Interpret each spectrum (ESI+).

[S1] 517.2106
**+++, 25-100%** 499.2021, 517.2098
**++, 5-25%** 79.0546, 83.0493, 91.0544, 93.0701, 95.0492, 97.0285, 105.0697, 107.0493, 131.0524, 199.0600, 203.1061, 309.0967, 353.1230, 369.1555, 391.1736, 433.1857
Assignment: By mass alone: 107.0493 C7H7O+, 105.0697 C8H9+, 97.0285 C5H5O2+, 95.0492 C6H7O+, 93.0701 C7H9+, 91.0544 C7H7+, 83.0493 C5H7O+, 79.0546 C6H7+. Possible markers: 91.0544 (benzyl or tropylium). RT 66 s.

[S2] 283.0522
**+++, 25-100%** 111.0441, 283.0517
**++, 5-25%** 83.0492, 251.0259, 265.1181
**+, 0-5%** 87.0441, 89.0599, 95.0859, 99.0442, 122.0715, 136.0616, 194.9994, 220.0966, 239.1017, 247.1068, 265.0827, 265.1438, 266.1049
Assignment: Neutral losses: CH4O to 251.0259. Formula candidates: C17H12ClO2+, score 0.91. Assuming C17H12ClO2+: main product ions: 251.0259 C16H8ClO+, 111.0441 C6H7O2+, 83.0492 C5H7O+. RT 70 s.

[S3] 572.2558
**+++, 25-100%** 99.0442 [C5H7O2+], 111.0442 [C6H7O2+], 143.0703 [C7H11O3+], 266.1235 [C10H20NO7+]
**++, 5-25%** 75.0444 [C3H7O2+], 83.0496 [C5H7O+], 85.0289 [C4H5O2+], 97.0288 [C5H5O2+], 101.0603 [C5H9O2+], 115.0754 [C6H11O2+], 126.0551 [C6H8NO2+], 131.0705 [C6H11O3+], 138.0550 [C7H8NO2+], 162.1136, 175.0970 [C8H15O4+], 204.0865 [C8H14NO5+], 248.1129 [C10H18NO6+], 572.2578 [C23H42NO15+ precursor]
Assignment: Tentative composition C23H42NO15+. RT 60 s.

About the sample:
Acquired on: Q Exactive
Study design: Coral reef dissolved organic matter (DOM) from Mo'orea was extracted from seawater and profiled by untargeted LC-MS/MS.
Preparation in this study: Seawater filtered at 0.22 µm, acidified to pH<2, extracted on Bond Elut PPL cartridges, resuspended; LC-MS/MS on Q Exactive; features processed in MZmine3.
Run type: standard
Method: Q Exactive LC-MS/MS, PPL extract
Study: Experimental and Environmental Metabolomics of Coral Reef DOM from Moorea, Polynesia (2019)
